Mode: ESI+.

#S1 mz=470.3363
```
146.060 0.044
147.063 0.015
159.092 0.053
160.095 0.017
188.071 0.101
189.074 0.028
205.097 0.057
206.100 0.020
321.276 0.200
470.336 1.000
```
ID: Low-mass fragments fit 159.092 C10H11N2+. Possible markers: 159.092 (tryptophan immonium). Retention time: 8.6 min.

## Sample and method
Organism or sample type: Mus musculus
Acquired on: Q Exactive
Project: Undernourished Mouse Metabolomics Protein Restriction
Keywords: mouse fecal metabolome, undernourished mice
